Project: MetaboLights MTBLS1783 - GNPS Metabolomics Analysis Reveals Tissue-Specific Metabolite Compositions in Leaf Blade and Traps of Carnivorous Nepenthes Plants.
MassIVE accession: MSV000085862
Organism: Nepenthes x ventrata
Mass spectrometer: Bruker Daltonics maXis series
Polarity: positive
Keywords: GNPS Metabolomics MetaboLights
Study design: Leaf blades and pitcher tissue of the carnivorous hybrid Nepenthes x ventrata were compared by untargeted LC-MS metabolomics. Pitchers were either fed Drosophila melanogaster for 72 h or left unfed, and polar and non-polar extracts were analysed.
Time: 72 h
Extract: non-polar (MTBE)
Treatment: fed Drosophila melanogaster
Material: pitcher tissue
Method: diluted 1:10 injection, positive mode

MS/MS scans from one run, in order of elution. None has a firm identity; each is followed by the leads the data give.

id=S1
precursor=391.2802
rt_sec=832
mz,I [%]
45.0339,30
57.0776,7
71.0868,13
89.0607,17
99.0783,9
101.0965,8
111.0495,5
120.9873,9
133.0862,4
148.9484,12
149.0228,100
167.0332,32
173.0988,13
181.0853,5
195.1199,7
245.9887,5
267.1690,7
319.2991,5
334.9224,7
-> Tentative composition C22H40NaO4+.

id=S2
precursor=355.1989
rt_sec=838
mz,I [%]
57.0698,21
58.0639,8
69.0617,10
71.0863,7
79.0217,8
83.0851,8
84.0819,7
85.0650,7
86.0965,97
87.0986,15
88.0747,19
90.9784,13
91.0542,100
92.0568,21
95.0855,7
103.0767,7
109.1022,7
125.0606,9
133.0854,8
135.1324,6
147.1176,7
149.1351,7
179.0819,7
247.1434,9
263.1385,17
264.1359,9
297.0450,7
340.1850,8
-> Composition C21H27N2O3+; not identified further. This scan alone may not settle the call. Estimated probability 0.94.
Peak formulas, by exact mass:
57.0698 = C4H9+
83.0851 = C6H11+
85.0650 = C5H9O+
86.0965 = C5H12N+
88.0747 = C4H10NO+
91.0542 = C7H7+
95.0855 = C7H11+
179.0819 = C9H11N2O2+ (C12H16O lost)
247.1434 = C14H19N2O2+ (C7H8O lost)
263.1385 = C14H19N2O3+ (C7H8 lost)

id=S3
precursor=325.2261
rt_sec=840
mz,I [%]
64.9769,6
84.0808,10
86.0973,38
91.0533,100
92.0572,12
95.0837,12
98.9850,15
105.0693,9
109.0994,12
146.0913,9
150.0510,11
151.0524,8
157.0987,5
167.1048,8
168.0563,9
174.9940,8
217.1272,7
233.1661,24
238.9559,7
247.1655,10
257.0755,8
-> Composition C21H29N2O+; not identified further. This scan alone may not settle the call.
